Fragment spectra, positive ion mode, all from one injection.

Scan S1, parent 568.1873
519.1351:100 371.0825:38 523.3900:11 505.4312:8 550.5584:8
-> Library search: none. Ranked ion formulas (unconfirmed): C40H26NO3+ (score 0.11, explains 48%). Retention 29.0 min.

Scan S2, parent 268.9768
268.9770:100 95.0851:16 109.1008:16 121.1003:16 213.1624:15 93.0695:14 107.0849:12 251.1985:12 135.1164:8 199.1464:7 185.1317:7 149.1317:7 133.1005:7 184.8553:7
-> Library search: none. Formula: undetermined. Retention 29.3 min.

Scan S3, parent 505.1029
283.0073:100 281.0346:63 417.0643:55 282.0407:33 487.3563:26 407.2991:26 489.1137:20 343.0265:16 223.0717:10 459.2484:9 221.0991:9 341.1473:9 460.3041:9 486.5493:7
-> Likely siloxane background ion. A better scan would help confirm this. Retention 29.5 min.

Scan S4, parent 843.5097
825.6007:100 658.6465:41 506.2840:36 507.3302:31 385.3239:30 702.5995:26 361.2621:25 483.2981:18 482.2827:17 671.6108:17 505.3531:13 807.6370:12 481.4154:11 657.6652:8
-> Ion formula probably C48H76O10P+. This ion alone may not settle the call. Retention 30.0 min.

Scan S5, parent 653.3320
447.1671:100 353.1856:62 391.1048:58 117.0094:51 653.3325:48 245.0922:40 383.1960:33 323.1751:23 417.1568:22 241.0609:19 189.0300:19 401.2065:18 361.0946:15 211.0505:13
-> Ion formula probably C34H55O8P2+. Retention 30.2 min.
Assigned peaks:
- 653.3325 C34H55O8P2+ (precursor)
- 447.1671 C20H33O7P2+
- 417.1568 C19H31O6P2+
- 391.1048 C16H25O7P2+
- 383.1960 C20H32O5P+
- 361.0946 C15H23O6P2+
- 353.1856 C19H30O4P+
- 323.1751 C18H28O3P+
- 245.0922 C11H18O4P+
- 241.0609 C11H14O4P+
- 211.0505 C10H12O3P+
- 189.0300 C7H10O4P+

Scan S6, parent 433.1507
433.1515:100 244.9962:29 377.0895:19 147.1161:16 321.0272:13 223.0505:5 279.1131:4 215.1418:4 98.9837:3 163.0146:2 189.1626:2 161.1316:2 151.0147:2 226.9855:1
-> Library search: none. Ranked ion formulas (unconfirmed): C19H31O7P2+ (score 0.27, explains 100%). Mass differences fit C4H8 to 377.0895. Fragments with one fitting formula: 161.1316 C12H17+, 147.1161 C11H15+. Retention 30.9 min.

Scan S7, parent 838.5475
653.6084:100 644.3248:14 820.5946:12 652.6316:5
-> A weak lead: PS 40:6, C46H78NO10P, [M+H]+. The selected precursor is its M+2 isotope peak. Retention 31.0 min.

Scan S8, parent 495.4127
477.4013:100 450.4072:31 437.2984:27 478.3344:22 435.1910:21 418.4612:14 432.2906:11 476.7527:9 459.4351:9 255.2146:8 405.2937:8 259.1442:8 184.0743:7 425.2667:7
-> Ion formula probably C29H55N2O4+. Retention 31.7 min.

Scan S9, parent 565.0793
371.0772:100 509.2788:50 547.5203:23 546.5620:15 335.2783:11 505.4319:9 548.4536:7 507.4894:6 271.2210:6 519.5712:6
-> Ion formula probably C16H27N2O16P2+. Retention 32.0 min.

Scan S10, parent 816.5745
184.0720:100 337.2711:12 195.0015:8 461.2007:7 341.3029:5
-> Likely the lipid PC 36:3;O2 (C44H82NO10P, [M+H]+). Retention 32.0 min.
Assigned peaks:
- 341.3029 C21H41O3+
- 337.2711 C21H37O3+
- 184.0720 C5H15NO4P+

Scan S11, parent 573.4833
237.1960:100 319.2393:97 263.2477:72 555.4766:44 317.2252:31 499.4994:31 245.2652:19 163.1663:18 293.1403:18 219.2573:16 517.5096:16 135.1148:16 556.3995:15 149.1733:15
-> Ion formula probably C37H65O4+. Much of the strong signal is not assigned to this ion. Retention 33.2 min.

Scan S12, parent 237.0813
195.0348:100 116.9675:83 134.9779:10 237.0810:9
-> Reads as calcium adduct ion (CaC8H21O3S+). Retention 33.2 min.

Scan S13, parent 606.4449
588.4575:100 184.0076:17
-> Ion formula probably C32H65NO7P+. Much of the strong signal is not assigned to this ion. Retention 33.4 min.

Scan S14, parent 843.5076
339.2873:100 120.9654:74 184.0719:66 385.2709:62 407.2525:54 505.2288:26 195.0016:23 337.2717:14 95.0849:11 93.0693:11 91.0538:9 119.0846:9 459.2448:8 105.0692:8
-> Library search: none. Formula: undetermined. Fragments with one fitting formula: 119.0846 C9H11+, 105.0692 C8H9+, 95.0849 C7H11+, 93.0693 C7H9+, 91.0538 C7H7+. Retention 33.8 min.

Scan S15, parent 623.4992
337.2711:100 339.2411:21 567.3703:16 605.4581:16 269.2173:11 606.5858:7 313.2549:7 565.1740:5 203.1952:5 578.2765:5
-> Ion formula probably C41H67O4+. Retention 34.3 min.
Assigned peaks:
- 337.2711 C21H37O3+

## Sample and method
Source: Mus musculus
MS platform: LTQ Orbitrap Velos Pro
Study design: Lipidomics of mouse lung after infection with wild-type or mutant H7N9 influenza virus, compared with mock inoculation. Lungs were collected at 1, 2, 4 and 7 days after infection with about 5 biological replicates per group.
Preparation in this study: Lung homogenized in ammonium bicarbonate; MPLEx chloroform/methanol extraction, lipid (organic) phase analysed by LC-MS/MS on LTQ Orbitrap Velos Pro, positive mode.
Sample: material: lung; method: lipidomics LC-MS/MS positive mode, LTQ Orbitrap Velos Pro; time: 7 days
Data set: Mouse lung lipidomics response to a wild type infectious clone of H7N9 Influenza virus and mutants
Tags: omics, lipidomics, H7N9
